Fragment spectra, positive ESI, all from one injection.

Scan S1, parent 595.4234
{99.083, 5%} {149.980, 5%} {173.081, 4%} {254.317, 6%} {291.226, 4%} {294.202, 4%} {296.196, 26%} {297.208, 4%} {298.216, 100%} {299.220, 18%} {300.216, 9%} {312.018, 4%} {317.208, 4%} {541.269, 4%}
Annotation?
Best ion formula, uncertain: C40H55N2O2+. This scan alone may not settle the call. Confidence 0.74. tR 6.7 min.
Assigned peaks: 298.216 = C20H28NO+

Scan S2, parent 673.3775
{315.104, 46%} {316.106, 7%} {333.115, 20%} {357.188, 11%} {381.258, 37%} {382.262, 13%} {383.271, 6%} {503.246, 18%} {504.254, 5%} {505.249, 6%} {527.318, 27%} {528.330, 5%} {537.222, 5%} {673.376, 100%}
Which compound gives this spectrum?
[M+Na]+ of C32H58O13; a weak lead is Rha-Rha-C10-C10, CCCCCCCC(CC(=O)O)OC(=O)CC(CCCCCCC)OC1OC(C)C(O)C(O)C1OC1OC(C)C(O)C(O)C1O or something close to it. Likely class: Fatty Acyls. Confidence 0.61. tR 6.9 min.
Assigned peaks: 381.258 = C20H38NaO5+ | 527.318 = C26H48NaO9+ | 673.376 = C32H58NaO13+ (precursor)
Candidates for C32H58O13 [M+Na]+, with the chance of each: Rha-Rha-C10-C10, CCCCCCCC(CC(=O)O)OC(=O)CC(CCCCCCC)OC1OC(C)C(O)C(O)C1OC1OC(C)C(O)C(O)C1O, p=61% | CCCCCCCC(CC(=O)O)OC(=O)CC(CCCCCCC)OC1OC(C)C(O)C(OC2OC(C)C(O)C(O)C2O)C1O, p=6% | CCCCCCCC(CC(=O)O)OC(=O)CC(CCCCCCC)OC1(OC2OC(C)C(O)C(O)C2O)COC(C)C(O)C1O, p=5% | CCCCCC(C)C(CC(=O)O)OC(=O)CC(OC1OC(C)C(O)C(O)C1OC1OC(C)C(O)C(O)C1O)C(C)CCCCC, p=4% | none of these, p=24%

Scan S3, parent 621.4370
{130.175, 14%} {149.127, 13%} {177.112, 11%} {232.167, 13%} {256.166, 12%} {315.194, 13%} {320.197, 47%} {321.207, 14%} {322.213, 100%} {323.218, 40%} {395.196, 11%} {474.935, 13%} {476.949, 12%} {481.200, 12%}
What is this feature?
Best ion formula, uncertain: C40H58N2NaO2+. This ion alone may not settle the call. Confidence 0.76. tR 7.1 min.
Assigned peaks: 149.127 = C6H17N2O2+ | 256.166 = C15H23NNaO+ | 395.196 = C26H28NaO2+

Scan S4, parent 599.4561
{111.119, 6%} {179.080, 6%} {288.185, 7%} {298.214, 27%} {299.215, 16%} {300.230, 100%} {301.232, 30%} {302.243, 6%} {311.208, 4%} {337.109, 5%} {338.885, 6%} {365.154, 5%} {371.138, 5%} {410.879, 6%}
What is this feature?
Best ion formula, uncertain: C40H59N2O2+. Confidence 0.78. tR 7.1 min.
Assigned peaks: 179.080 = C9H11N2O2+ | 298.214 = C20H28NO+ | 300.230 = C20H30NO+

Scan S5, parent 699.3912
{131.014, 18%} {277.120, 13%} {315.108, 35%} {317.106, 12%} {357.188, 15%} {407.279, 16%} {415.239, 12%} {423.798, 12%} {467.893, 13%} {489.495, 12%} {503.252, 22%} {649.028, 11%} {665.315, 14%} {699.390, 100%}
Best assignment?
The ion is C34H60NaO13+. This scan alone may not settle the call. tR 7.3 min.

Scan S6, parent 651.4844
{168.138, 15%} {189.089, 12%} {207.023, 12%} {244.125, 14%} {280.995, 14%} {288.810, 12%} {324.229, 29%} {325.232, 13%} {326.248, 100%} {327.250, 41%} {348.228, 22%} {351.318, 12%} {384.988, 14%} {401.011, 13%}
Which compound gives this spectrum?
The ion is C44H63N2O2+. This scan alone may not settle the call. Confidence 0.92. tR 7.3 min.
Assigned peaks: 168.138 = C10H18NO+ | 324.229 = C22H30NO+ | 326.248 = C22H32NO+ | 348.228 = C24H30NO+

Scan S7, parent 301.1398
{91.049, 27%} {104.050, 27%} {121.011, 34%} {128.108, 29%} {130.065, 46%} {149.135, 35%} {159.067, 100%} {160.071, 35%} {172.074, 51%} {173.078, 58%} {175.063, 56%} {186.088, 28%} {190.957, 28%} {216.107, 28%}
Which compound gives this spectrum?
The ion is C16H22NaO4+. This ion alone may not settle the call. tR 7.4 min.

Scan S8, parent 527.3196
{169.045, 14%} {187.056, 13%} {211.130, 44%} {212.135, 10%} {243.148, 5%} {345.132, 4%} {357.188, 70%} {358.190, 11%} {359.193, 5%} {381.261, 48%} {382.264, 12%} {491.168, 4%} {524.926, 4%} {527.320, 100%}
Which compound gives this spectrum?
[M+Na]+ of C26H48O9; probably Rha-C10-C10, CCCCCCCC(CC(=O)O)OC(=O)CC(CCCCCCC)OC1OC(C)C(O)C(O)C1O or a near isomer. Likely class: Fatty Acyls. Confidence 0.78. tR 7.4 min.
Assigned peaks: 187.056 = C6H12NaO5+ | 211.130 = C10H20NaO3+ | 527.320 = C26H48NaO9+ (precursor)
Candidates for C26H48O9 [M+Na]+, with the chance of each: Rha-C10-C10, CCCCCCCC(CC(=O)O)OC(=O)CC(CCCCCCC)OC1OC(C)C(O)C(O)C1O, p=78% | none of these, p=22%

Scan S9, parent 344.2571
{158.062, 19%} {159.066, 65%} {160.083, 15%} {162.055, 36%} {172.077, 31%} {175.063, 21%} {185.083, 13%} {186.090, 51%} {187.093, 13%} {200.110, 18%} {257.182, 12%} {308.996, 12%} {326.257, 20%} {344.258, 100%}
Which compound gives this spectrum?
Best ion formula, uncertain: C22H34NO2+. tR 7.8 min.

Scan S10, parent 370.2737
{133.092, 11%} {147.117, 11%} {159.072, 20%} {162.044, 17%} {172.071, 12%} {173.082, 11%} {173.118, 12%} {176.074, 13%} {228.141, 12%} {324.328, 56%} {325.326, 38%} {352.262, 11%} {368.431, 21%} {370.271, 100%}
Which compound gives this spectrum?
Losses from the precursor: H2O to 352.262. Fragments with one fitting formula: 147.117 C11H15+. Formula: undetermined. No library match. tR 8.0 min.

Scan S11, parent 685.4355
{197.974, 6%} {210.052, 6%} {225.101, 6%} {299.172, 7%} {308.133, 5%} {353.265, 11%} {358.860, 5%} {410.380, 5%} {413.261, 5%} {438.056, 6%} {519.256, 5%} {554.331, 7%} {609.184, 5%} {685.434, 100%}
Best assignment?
Best ion formula, uncertain: C42H63NaO4P+. This ion alone may not settle the call. tR 8.4 min.

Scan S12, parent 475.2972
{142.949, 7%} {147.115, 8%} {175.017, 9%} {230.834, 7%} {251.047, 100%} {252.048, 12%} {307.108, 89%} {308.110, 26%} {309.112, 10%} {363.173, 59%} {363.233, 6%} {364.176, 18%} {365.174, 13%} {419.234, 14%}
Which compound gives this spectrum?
Tentatively bis(2,4-ditert-butylphenyl) hydrogen phosphate, CC(C)(C)c1ccc(OP(=O)(O)Oc2ccc(C(C)(C)C)cc2C(C)(C)C)c(C(C)(C)C)c1 (C28H43O4P, [M+H]+). Likely class: Organic phosphoric acids and derivatives. Confidence 0.67. tR 8.4 min.
Assigned peaks: 147.115 = C11H15+ | 307.108 = C16H20O4P+ | 363.173 = C20H28O4P+ | 419.234 = C24H36O4P+ (loss of C4H8)
Candidates for C28H43O4P [M+H]+, with the chance of each: bis(2,4-ditert-butylphenyl) hydrogen phosphate, CC(C)(C)c1ccc(OP(=O)(O)Oc2ccc(C(C)(C)C)cc2C(C)(C)C)c(C(C)(C)C)c1, p=67% | none of these, p=33%

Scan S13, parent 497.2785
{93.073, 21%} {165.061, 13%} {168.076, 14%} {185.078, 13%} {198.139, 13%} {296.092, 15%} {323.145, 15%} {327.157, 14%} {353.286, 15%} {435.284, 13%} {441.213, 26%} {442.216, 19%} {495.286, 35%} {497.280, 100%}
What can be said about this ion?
Best ion formula, uncertain: C28H43NaO4P+. This ion alone may not settle the call. tR 8.4 min.

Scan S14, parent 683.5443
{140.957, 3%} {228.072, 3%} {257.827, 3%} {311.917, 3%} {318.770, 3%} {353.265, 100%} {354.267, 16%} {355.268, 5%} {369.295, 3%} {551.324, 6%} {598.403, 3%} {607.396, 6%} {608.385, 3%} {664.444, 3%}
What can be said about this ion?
The ion is C38H76NaO8+. This scan alone may not settle the call. Confidence 0.93. tR 8.4 min.

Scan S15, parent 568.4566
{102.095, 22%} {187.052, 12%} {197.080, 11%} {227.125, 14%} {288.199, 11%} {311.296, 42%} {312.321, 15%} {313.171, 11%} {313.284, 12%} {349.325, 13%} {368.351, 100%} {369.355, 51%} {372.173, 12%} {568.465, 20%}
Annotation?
Best ion formula, uncertain: C33H62NO6+. This scan alone may not settle the call. tR 8.5 min.

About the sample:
Source: Pseudomonas aeruginosa
Acquired on: maXis
Preparation in this study: Isolates grown on Todd Hewitt agar plates, extracted and analyzed by LC-MS on a maXis qTOF.
Sample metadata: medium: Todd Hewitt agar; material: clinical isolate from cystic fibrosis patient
Study: CF Strains Todd Hewitt Agar
Tags: Cystic fibrosis, bacterial isolates
